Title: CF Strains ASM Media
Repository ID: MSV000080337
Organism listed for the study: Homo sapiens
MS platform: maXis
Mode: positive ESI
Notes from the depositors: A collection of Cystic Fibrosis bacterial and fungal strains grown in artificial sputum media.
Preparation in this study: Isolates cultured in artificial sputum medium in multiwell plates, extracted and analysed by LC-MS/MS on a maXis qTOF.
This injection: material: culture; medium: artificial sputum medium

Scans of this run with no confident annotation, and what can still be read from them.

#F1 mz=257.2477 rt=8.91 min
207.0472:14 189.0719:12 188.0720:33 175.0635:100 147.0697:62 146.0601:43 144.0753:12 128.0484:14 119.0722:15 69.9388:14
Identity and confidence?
Tentative composition C16H33O2+. Much of the strong signal is not assigned to this ion.

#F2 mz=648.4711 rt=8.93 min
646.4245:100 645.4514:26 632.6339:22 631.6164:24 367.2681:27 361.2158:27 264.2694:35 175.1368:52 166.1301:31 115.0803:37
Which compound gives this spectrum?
Tentative composition C34H66NO10+. This spectrum alone may not be enough to confirm it.

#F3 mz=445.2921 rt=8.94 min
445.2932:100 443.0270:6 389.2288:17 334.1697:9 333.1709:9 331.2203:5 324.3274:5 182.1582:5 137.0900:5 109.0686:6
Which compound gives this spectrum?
Tentative composition C25H42NaO5+. Another ion of the same compound would help confirm this.

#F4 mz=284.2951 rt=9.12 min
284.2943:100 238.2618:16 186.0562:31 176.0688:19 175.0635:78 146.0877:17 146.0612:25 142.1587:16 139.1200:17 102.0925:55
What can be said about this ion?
Tentative composition C18H38NO+. Much of the strong signal is not assigned to this ion.

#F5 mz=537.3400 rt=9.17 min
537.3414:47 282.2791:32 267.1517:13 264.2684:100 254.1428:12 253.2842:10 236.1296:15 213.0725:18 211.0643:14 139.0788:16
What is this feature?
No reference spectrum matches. No formula scored well.

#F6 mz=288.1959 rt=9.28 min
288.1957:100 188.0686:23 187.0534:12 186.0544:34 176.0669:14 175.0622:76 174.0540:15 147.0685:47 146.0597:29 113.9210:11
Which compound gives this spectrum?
Ion formula C18H26NO2+; adduct and structure open.

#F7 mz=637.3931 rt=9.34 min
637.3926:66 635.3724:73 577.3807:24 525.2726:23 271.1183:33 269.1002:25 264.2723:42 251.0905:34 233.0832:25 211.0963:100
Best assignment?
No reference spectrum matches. No formula scored well.

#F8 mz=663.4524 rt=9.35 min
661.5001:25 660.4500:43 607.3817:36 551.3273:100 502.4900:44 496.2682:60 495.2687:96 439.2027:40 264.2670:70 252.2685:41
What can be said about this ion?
Tentatively Tris(2,4-di-tert-butylphenyl)phosphate, CC(C)(C)c1ccc(OP(=O)(Oc2ccc(C(C)(C)C)cc2C(C)(C)C)Oc2ccc(C(C)(C)C)cc2C(C)(C)C)c(C(C)(C)C)c1 or a related isomer (C42H63O4P, [M+H]+). Much of the strong signal is not assigned to this ion.

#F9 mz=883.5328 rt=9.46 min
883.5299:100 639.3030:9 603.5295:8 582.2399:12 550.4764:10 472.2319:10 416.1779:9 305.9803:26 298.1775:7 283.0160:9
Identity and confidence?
Tentative composition C45H81NaO13P+. This spectrum alone may not be enough to confirm it.

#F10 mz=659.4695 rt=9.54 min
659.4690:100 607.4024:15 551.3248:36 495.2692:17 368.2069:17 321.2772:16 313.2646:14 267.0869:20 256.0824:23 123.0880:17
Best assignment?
Tentative composition C34H68NaO10+. Another ion of the same compound would help confirm this.

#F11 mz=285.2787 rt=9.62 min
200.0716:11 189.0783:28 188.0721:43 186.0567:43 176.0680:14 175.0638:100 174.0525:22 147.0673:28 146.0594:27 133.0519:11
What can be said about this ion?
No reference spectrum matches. No formula scored well.

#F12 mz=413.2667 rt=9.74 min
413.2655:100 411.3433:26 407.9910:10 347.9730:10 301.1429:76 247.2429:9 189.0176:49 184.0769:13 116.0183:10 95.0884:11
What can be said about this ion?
Tentatively Dioctyl Phthalate, CCCCCCCCOC(=O)c1ccccc1C(=O)OCCCCCCCC or a related isomer (C24H38O4, [M+Na]+).

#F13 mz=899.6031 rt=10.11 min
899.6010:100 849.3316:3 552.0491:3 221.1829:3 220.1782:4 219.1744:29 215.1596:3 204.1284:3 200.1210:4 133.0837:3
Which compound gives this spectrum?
Tentative composition C56H83O9+. Another ion of the same compound would help confirm this.
Peak formulas, by exact mass: 219.1744: C15H23O+ | 899.6010: C56H83O9+ (precursor)

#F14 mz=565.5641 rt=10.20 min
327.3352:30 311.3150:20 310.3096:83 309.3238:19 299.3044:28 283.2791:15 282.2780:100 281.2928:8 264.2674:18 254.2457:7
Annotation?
[M+H]+ of C36H72N2O2; probably N-[2-(hexadecanoylamino)ethyl]octadecanamide, CCCCCCCCCCCCCCCCCC(=O)NCCNC(=O)CCCCCCCCCCCCCCC or a near isomer.
Structure candidates for C36H72N2O2 [M+H]+, most likely first: N-[2-(hexadecanoylamino)ethyl]octadecanamide, CCCCCCCCCCCCCCCCCC(=O)NCCNC(=O)CCCCCCCCCCCCCCC (70%) | not listed (30%)
Peak formulas, by exact mass: 264.2674: C18H34N+ | 281.2928: C18H37N2+ | 282.2780: C18H36NO+ | 299.3044: C18H39N2O+ | 310.3096: C20H40NO+ | 327.3352: C20H43N2O+

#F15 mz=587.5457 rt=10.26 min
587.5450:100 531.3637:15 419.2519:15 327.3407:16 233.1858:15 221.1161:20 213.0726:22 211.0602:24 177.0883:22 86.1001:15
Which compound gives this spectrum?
Ion formula C36H72N2NaO2+; adduct and structure open. Another ion of the same compound would help confirm this.

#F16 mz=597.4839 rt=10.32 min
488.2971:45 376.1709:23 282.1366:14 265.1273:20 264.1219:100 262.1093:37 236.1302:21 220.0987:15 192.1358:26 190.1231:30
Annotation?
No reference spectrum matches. No formula scored well.

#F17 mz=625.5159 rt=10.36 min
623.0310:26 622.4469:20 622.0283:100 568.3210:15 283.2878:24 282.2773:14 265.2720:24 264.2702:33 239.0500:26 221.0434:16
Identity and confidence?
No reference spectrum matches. No formula scored well.

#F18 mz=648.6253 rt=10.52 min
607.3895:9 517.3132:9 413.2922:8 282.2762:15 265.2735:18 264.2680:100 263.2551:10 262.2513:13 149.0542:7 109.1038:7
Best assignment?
Probably Cer 42:2;O2, C42H81NO3, as [M+H]+.
Peak formulas, by exact mass: 262.2513: C18H32N+ | 264.2680: C18H34N+

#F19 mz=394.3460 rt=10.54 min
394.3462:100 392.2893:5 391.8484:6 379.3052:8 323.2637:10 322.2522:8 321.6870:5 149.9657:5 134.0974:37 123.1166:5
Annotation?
Likely DODPA, CC(C)(C)CC(C)(C)c1ccc(Nc2ccc(C(C)(C)CC(C)(C)C)cc2)cc1 (C28H43N, [M+H]+).

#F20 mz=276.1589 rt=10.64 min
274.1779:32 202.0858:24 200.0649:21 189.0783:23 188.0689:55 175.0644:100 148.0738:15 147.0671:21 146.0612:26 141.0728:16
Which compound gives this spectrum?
Ion C16H22NO3+, likely [M+H]+ of C16H21NO3; structure open.

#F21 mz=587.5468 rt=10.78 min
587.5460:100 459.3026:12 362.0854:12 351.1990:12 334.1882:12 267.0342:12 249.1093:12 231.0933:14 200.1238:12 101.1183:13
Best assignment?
Tentative composition C36H72N2NaO2+. Another ion of the same compound would help confirm this. Much of the strong signal is not assigned to this ion.

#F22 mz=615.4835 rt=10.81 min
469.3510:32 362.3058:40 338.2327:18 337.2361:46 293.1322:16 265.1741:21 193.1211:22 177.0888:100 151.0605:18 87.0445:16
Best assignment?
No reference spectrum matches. No formula scored well. Low-mass fragments fit 87.0445 C4H7O2+.

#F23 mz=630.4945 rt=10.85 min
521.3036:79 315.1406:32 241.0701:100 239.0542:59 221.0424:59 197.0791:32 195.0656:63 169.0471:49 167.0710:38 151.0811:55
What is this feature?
Tentative composition C35H68NO8+.

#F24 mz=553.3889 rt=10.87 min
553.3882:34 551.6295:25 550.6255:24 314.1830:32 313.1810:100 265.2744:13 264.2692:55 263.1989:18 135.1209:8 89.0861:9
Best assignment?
Tentative composition C33H54NaO5+. A better scan would help confirm this.

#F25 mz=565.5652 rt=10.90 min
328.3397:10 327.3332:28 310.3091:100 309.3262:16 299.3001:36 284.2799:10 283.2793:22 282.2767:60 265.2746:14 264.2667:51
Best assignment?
Tentative composition C36H73N2O2+.
Structure candidates for C36H72N2O2 [M+H]+, most likely first: N-[2-(hexadecanoylamino)ethyl]octadecanamide, CCCCCCCCCCCCCCCCCC(=O)NCCNC(=O)CCCCCCCCCCCCCCC (34%) | N-[4-(hexadecanoylamino)butyl]hexadecanamide, CCCCCCCCCCCCCCCC(=O)NCCCCNC(=O)CCCCCCCCCCCCCCC (9%) | not listed (57%)
Peak formulas, by exact mass: 264.2667: C18H34N+ | 309.3262: C20H41N2+ | 310.3091: C20H40NO+

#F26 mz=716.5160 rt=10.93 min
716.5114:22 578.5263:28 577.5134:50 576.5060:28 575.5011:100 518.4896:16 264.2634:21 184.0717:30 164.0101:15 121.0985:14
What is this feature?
Tentative composition C39H75NO8P+. A better scan would help confirm this.
Peak formulas, by exact mass: 164.0101: C4H7NO4P+ | 575.5011: C37H67O4+ (loss of C2H8NO4P)

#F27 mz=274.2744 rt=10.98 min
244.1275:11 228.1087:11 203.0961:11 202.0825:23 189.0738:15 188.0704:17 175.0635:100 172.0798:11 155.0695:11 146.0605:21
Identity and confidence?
Tentative composition C16H36NO2+. Much of the strong signal is not assigned to this ion.

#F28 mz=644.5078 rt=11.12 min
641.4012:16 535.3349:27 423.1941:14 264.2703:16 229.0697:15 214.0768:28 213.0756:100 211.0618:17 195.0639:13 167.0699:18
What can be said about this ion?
Probably HexCer 30:1;O2, C36H69NO8, as [M+H]+. A better scan would help confirm this.
Peak formulas, by exact mass: 167.0699: C9H11O3+ | 195.0639: C10H11O4+ | 211.0618: C10H11O5+ | 213.0756: C10H13O5+ | 229.0697: C10H13O6+ | 264.2703: C18H34N+

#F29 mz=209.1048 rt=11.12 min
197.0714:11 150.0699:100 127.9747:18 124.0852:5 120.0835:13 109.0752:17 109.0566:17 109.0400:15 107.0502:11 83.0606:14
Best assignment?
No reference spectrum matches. No formula scored well. Low-mass fragments fit 83.0606 C4H7N2+.

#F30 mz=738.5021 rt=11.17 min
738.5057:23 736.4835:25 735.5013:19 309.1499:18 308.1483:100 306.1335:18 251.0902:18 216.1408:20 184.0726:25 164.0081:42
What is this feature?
Tentative composition C39H74NNaO8P+. A better scan would help confirm this.
Peak formulas, by exact mass: 164.0081: C2H8NNaO4P+ | 738.5057: C39H74NNaO8P+ (precursor)

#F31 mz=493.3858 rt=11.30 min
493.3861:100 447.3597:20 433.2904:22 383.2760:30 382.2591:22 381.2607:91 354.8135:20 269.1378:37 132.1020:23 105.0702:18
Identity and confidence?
Tentative composition C28H54NaO5+. A better scan would help confirm this. Much of the strong signal is not assigned to this ion.

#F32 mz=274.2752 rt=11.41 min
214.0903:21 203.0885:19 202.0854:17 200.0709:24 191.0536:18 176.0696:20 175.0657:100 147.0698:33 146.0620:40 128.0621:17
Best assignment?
Tentative composition C16H36NO2+. A better scan would help confirm this. Much of the strong signal is not assigned to this ion.

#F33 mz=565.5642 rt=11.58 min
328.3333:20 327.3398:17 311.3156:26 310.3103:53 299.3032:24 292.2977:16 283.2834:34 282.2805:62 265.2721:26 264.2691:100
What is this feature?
Tentatively N-[2-(hexadecanoylamino)ethyl]octadecanamide, CCCCCCCCCCCCCCCCCC(=O)NCCNC(=O)CCCCCCCCCCCCCCC or a related isomer (C36H72N2O2, [M+H]+).
Structure candidates for C36H72N2O2 [M+H]+, most likely first: N-[2-(hexadecanoylamino)ethyl]octadecanamide, CCCCCCCCCCCCCCCCCC(=O)NCCNC(=O)CCCCCCCCCCCCCCC (59%) | not listed (41%)
Peak formulas, by exact mass: 264.2691: C18H34N+ | 282.2805: C18H36NO+ | 292.2977: C20H38N+ | 299.3032: C18H39N2O+ | 310.3103: C20H40NO+ | 327.3398: C20H43N2O+

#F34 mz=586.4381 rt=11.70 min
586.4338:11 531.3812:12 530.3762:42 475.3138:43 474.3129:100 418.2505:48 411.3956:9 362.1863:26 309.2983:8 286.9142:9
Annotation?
Ion C36H61NO3P+, likely [M+H]+ of C36H60NO3P; structure open. Likely class: Benzene and substituted derivatives.
Structure candidates for C36H60NO3P [M+H]+, most likely first: CCCCN(CCCC)P(=O)(Oc1ccc(C(C)(C)C)cc1C(C)(C)C)Oc1ccc(C(C)(C)C)cc1C(C)(C)C (in silico) (11%) | CC(C)(C)c1cc(C(C)(C)C)c(OP(N)(=O)Oc2c(C(C)(C)C)cc(C(C)(C)C)cc2C(C)(C)C)c(C(C)(C)C)c1 (in silico) (3%) | not listed (86%)
Peak formulas, by exact mass: 362.1863: C20H29NO3P+ | 411.3956: C30H51+ (loss of C6H10NO3P) | 418.2505: C24H37NO3P+ (loss of C12H24) | 474.3129: C28H45NO3P+ (loss of C8H16) | 530.3762: C32H53NO3P+ (loss of C4H8) | 586.4338: C36H61NO3P+ (precursor)
